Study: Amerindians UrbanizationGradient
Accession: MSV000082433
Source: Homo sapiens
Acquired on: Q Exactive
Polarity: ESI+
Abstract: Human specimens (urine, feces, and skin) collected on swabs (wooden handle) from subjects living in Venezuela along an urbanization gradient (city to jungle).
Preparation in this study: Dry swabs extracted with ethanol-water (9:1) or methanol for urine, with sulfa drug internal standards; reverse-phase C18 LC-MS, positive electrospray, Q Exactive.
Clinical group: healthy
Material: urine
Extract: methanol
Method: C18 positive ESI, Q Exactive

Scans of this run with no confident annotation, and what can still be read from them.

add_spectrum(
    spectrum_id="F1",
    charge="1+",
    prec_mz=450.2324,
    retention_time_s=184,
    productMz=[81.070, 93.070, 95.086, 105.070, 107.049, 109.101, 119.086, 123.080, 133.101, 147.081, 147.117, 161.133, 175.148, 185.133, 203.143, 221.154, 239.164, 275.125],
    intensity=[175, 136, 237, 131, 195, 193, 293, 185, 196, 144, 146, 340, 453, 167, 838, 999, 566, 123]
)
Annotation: Likely formula C20H32O10 ([M+NH4]+, ion C20H36NO10+). A better scan would help confirm this. Confidence 0.78.
Fragment ions: 81.070 = C6H9+ | 93.070 = C7H9+ | 95.086 = C7H11+ | 105.070 = C8H9+ | 107.049 = C7H7O+ | 109.101 = C8H13+ | 119.086 = C9H11+ | 123.080 = C8H11O+ | 133.101 = C10H13+ | 147.081 = C10H11O+ | 147.117 = C11H15+ | 161.133 = C12H17+ | 175.148 = C13H19+ | 185.133 = C14H17+ | 203.143 = C14H19O+ | 221.154 = C14H21O2+ | 239.164 = C14H23O3+

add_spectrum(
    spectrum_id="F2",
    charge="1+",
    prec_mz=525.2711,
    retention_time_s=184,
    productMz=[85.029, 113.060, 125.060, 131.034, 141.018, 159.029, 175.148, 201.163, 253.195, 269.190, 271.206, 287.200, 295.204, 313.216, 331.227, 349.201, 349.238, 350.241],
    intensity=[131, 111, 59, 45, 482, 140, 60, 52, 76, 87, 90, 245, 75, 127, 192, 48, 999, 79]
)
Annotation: Tentatively CC12CC(=O)C3C(CCC4CC(O)CCC43C)C1CCC2C(=O)COC1OC(C(=O)O)C(O)C(O)C1O or a related isomer (C27H40O10, [M+H]+). Class: Steroids and steroid derivatives. Confidence 0.51.
Fragment ions: 85.029 = C4H5O2+ | 113.060 = C6H9O2+ | 125.060 = C7H9O2+ | 131.034 = C5H7O4+ | 141.018 = C6H5O4+ | 159.029 = C6H7O5+ | 175.148 = C13H19+ | 201.163 = C15H21+ | 253.195 = C19H25+ | 269.190 = C19H25O+ | 271.206 = C19H27O+ | 287.200 = C19H27O2+ | 295.204 = C21H27O+ | 313.216 = C21H29O2+ | 331.227 = C21H31O3+ (C6H10O7 lost) | 349.201 = C20H29O5+ (C7H12O5 lost) | 349.238 = C21H33O4+ (C6H8O6 lost)
Possible structures for C27H40O10 [M+H]+ (probability): CC12CC(=O)C3C(CCC4CC(O)CCC43C)C1CCC2C(=O)COC1OC(C(=O)O)C(O)C(O)C1O: 0.28 | none of these: 0.72

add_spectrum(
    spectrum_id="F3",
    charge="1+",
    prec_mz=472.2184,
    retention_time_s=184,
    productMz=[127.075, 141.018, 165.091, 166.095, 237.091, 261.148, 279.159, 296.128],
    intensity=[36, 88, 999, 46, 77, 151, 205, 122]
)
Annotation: Likely alpha-CEHC glucuronide, Cc1c(C)c2c(c(C)c1OC1OC(C(=O)O)C(O)C(O)C1O)CCC(C)(CCC(=O)O)O2 or a close isomer (C22H30O10, [M+NH4]+). Class: Organooxygen compounds. Confidence 0.85.
Fragment ions: 141.018 = C6H5O4+ | 165.091 = C10H13O2+ | 237.091 = C16H13O2+ | 261.148 = C16H21O3+ | 279.159 = C16H23O4+ (C6H11NO6 lost) | 296.128 = C15H20O6+•
Possible structures for C22H30O10 [M+NH4]+ (probability): alpha-CEHC glucuronide, Cc1c(C)c2c(c(C)c1OC1OC(C(=O)O)C(O)C(O)C1O)CCC(C)(CCC(=O)O)O2: 0.36 | none of these: 0.64

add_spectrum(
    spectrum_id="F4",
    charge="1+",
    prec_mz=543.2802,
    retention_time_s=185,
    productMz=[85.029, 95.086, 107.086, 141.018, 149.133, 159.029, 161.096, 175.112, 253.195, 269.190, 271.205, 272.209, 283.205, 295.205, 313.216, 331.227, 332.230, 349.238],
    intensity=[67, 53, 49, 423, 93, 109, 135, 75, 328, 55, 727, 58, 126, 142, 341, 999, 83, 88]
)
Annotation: Tentatively Cortolone-3-glucuronide, CC12CC(OC3OC(C(=O)O)C(O)C(O)C3O)CCC1CCC1C2C(=O)CC2(C)C1CCC2(O)C(O)CO or a related isomer (C27H42O11, [M+H]+). Class: Steroids and steroid derivatives. Confidence 0.50.
Fragment ions: 85.029 = C4H5O2+ | 95.086 = C7H11+ | 107.086 = C8H11+ | 141.018 = C6H5O4+ | 149.133 = C11H17+ | 159.029 = C6H7O5+ | 161.096 = C11H13O+ | 175.112 = C12H15O+ | 253.195 = C19H25+ | 269.190 = C19H25O+ | 271.205 = C19H27O+ | 283.205 = C20H27O+ | 295.205 = C21H27O+ | 313.216 = C21H29O2+ | 331.227 = C21H31O3+ | 349.238 = C21H33O4+ (C6H10O7 lost)
Possible structures for C27H42O11 [M+H]+ (probability): CC12CCC(OC3OC(C(=O)O)C(O)C(O)C3O)CC1CCC1C2C(=O)CC2(C)C1CCC2(O)C(O)CO: 0.16 | Cortolone-3-glucuronide, CC12CC(OC3OC(C(=O)O)C(O)C(O)C3O)CCC1CCC1C2C(=O)CC2(C)C1CCC2(O)C(O)CO: 0.07 | CC12CCC(O)CC1CCC1C2C(O)CC2(C)C1CCC2(O)C(=O)COC1OC(C(=O)O)C(O)C(O)C1O: 0.04 | none of these: 0.73

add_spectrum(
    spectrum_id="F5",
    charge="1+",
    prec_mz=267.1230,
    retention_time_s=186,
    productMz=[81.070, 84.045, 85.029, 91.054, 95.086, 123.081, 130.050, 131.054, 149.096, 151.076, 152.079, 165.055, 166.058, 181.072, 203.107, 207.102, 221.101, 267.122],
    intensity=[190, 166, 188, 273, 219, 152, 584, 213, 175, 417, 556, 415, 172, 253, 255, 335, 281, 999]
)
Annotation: Tentative composition C14H19O5+. Confidence 0.61.
Fragment ions: 81.070 = C6H9+ (C8H10O5 lost) | 85.029 = C4H5O2+ (C10H14O3 lost) | 91.054 = C7H7+ (C7H12O5 lost) | 95.086 = C7H11+ (C7H8O5 lost) | 123.081 = C8H11O+ (C6H8O4 lost) | 149.096 = C10H13O+ (C4H6O4 lost) | 151.076 = C9H11O2+ (C5H8O3 lost) | 165.055 = C9H9O3+ (C5H10O2 lost) | 203.107 = C13H15O2+ (CH2O2 + H2O lost) | 207.102 = C12H15O3+ (C2H4O2 lost) | 267.122 = C14H19O5+ precursor

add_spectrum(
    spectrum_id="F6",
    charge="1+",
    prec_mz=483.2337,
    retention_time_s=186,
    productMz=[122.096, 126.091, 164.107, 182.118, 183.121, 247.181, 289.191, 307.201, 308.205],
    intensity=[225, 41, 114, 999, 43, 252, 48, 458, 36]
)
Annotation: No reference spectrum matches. No formula scored well. Neutral losses: C6H8O6 to 307.201. By mass alone: 122.096 C8H12N+.

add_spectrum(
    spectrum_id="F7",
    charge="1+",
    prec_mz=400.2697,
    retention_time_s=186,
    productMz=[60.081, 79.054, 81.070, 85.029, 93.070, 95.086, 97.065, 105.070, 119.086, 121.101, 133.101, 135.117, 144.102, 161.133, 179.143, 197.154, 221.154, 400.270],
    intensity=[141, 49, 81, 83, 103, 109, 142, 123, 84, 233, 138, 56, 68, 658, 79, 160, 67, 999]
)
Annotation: Tentatively the lipid CAR 14:2;O2 (C21H37NO6, [M+H]+). Confidence 0.59.
Fragment ions: 60.081 = C3H10N+ | 79.054 = C6H7+ | 81.070 = C6H9+ | 85.029 = C4H5O2+ | 93.070 = C7H9+ | 95.086 = C7H11+ | 97.065 = C6H9O+ | 105.070 = C8H9+ | 119.086 = C9H11+ | 121.101 = C9H13+ | 133.101 = C10H13+ | 135.117 = C10H15+ | 144.102 = C7H14NO2+ | 161.133 = C12H17+ | 179.143 = C12H19O+ | 197.154 = C12H21O2+ | 221.154 = C14H21O2+ (C7H17NO4 lost) | 400.270 = C21H38NO6+ precursor

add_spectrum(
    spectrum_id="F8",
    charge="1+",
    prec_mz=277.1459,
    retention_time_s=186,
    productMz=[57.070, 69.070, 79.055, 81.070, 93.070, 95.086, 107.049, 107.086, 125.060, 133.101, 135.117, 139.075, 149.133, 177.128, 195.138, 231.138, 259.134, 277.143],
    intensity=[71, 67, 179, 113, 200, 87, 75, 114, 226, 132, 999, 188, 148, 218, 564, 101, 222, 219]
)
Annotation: Tentative composition C16H21O4+. Confidence 0.79.
Fragment ions: 57.070 = C4H9+ | 69.070 = C5H9+ | 79.055 = C6H7+ (C10H14O4 lost) | 81.070 = C6H9+ (C10H12O4 lost) | 93.070 = C7H9+ (C9H12O4 lost) | 95.086 = C7H11+ (C9H10O4 lost) | 107.049 = C7H7O+ (C9H14O3 lost) | 107.086 = C8H11+ (C8H10O4 lost) | 125.060 = C7H9O2+ (C9H12O2 lost) | 133.101 = C10H13+ (C6H8O4 lost) | 135.117 = C10H15+ (C6H6O4 lost) | 139.075 = C8H11O2+ (C8H10O2 lost) | 149.133 = C11H17+ (C5H4O4 lost) | 177.128 = C12H17O+ (C4H4O3 lost) | 195.138 = C12H19O2+ (C4H2O2 lost) | 231.138 = C15H19O2+ (CH2O2 lost) | 259.134 = C16H19O3+ (H2O lost) | 277.143 = C16H21O4+ precursor

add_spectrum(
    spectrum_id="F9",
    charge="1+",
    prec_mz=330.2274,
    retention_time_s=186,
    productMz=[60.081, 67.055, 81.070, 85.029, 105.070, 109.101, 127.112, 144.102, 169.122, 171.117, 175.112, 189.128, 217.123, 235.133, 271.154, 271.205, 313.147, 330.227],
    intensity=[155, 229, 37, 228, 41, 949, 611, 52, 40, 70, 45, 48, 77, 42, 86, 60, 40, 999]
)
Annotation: Likely formula C17H31NO5 ([M+H]+, ion C17H32NO5+). Confidence 0.88.
Fragment ions: 60.081 = C3H10N+ | 67.055 = C5H7+ | 85.029 = C4H5O2+ | 105.070 = C8H9+ | 109.101 = C8H13+ | 127.112 = C8H15O+ | 144.102 = C7H14NO2+ (C10H18O3 lost) | 169.122 = C10H17O2+ (C7H15NO3 lost) | 171.117 = C13H15+ (C4H17NO5 lost) | 175.112 = C12H15O+ (C5H17NO4 lost) | 217.123 = C14H17O2+ (C3H15NO3 lost) | 235.133 = C14H19O3+ (C3H13NO2 lost) | 271.154 = C14H23O5+ (C3H9N lost) | 330.227 = C17H32NO5+ precursor

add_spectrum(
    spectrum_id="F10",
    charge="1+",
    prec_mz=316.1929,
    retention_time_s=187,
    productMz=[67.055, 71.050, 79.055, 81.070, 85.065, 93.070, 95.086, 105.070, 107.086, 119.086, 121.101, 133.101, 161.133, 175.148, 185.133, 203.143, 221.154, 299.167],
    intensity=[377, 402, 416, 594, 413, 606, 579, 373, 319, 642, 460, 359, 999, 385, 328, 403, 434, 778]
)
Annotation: Tentative composition C16H30NO3S+. Confidence 0.78.
Fragment ions: 67.055 = C5H7+ | 71.050 = C4H7O+ | 79.055 = C6H7+ | 81.070 = C6H9+ | 85.065 = C5H9O+ | 93.070 = C7H9+ | 95.086 = C7H11+ | 105.070 = C8H9+ | 107.086 = C8H11+ | 119.086 = C9H11+ (C7H19NO3S lost) | 121.101 = C9H13+ (C7H17NO3S lost) | 133.101 = C10H13+ (C6H17NO3S lost) | 161.133 = C12H17+ (C4H13NO3S lost) | 175.148 = C13H19+ (C3H11NO3S lost) | 185.133 = C14H17+ (C2H13NO3S lost) | 203.143 = C14H19O+ (C2H11NO2S lost) | 221.154 = C14H21O2+ (C2H9NOS lost) | 299.167 = C16H27O3S+ (NH3 lost)

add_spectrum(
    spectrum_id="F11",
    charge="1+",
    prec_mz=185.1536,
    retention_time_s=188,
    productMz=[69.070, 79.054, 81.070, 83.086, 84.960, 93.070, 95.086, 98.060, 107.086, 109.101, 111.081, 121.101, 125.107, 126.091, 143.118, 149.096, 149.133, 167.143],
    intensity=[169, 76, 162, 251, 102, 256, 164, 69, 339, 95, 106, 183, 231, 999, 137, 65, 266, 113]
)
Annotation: The ion is C11H21O2+. Confidence 1.00.
Fragment ions: 69.070 = C5H9+ (C6H12O2 lost) | 79.054 = C6H7+ (C5H14O2 lost) | 81.070 = C6H9+ (C5H12O2 lost) | 83.086 = C6H11+ (C5H10O2 lost) | 93.070 = C7H9+ (C4H12O2 lost) | 95.086 = C7H11+ (C4H10O2 lost) | 107.086 = C8H11+ (C3H10O2 lost) | 109.101 = C8H13+ (C3H8O2 lost) | 111.081 = C7H11O+ (C4H10O lost) | 121.101 = C9H13+ (C2H8O2 lost) | 149.133 = C11H17+ (2 H2O lost) | 167.143 = C11H19O+ (H2O lost)

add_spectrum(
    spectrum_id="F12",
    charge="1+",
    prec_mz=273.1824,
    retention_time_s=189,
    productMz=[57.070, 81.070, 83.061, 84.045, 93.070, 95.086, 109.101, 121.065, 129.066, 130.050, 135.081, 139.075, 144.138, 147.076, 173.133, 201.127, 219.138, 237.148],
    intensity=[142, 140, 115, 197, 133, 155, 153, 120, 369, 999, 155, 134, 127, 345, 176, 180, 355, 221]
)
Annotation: [M+H]+ of C13H24N2O4, probably N-octanoylglutamine, CCCCCCCC(=O)NC(CCC(N)=O)C(=O)O. Class: Carboxylic acids and derivatives. Confidence 0.71.
Fragment ions: 57.070 = C4H9+ (*CCCC) | 81.070 = C6H9+ (C7H16N2O4 lost) | 83.061 = C4H7N2+ (C9H18O4 lost) | 84.045 = C4H6NO+ (C9H19NO3 lost) | 93.070 = C7H9+ (C6H16N2O4 lost) | 95.086 = C7H11+ (C6H14N2O4 lost) | 109.101 = C8H13+ (C5H12N2O4 lost) | 121.065 = C8H9O+ (C5H16N2O3 lost) | 129.066 = C5H9N2O2+ (C8H16O2 lost) | 130.050 = C5H8NO3+ (*C(CCC(N)=O)C(=O)O) | 135.081 = C9H11O+ (C4H14N2O3 lost) | 139.075 = C8H11O2+ (C5H14N2O2 lost) | 144.138 = C8H18NO+ (*NC(=O)CCCCCCC) | 147.076 = C5H11N2O3+ (*NC(CCC(N)=O)C(=O)O)
Possible structures for C13H24N2O4 [M+H]+ (probability): N-octanoylglutamine, CCCCCCCC(=O)NC(CCC(N)=O)C(=O)O: 0.71 | none of these: 0.29

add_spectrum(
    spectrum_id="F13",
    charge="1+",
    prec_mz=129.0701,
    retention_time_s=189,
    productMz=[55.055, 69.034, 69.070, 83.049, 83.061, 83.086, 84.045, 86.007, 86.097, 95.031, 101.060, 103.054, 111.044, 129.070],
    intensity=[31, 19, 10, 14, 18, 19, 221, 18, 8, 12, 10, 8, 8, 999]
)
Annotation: Tentative composition C10H9+.

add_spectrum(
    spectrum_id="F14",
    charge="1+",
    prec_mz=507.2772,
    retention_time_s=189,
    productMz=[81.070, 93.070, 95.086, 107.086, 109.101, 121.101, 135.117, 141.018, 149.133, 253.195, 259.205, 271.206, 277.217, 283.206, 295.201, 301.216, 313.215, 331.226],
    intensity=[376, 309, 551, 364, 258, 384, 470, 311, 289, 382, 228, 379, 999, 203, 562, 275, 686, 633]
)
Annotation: Tentative composition C24H43O11+. A better scan would help confirm this. Confidence 0.70.
Fragment ions: 81.070 = C6H9+ | 93.070 = C7H9+ | 95.086 = C7H11+ | 107.086 = C8H11+ | 109.101 = C8H13+ | 121.101 = C9H13+ | 135.117 = C10H15+ | 141.018 = C6H5O4+ | 149.133 = C11H17+ | 253.195 = C19H25+ | 259.205 = C18H27O+ | 271.206 = C19H27O+ | 277.217 = C18H29O2+ | 313.215 = C21H29O2+ (C3H14O9 lost) | 331.226 = C21H31O3+ (C3H12O8 lost)

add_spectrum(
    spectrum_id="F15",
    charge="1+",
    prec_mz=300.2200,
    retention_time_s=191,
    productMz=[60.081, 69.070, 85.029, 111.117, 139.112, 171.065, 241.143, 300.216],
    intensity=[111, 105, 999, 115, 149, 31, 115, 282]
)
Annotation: Likely formula C16H29NO4 ([M+H]+, ion C16H30NO4+). Confidence 0.72.
Fragment ions: 60.081 = C3H10N+ | 69.070 = C5H9+ | 85.029 = C4H5O2+ | 111.117 = C8H15+ (C8H15NO4 lost) | 139.112 = C9H15O+ (C7H15NO3 lost) | 241.143 = C13H21O4+ (C3H9N lost) | 300.216 = C16H30NO4+ precursor
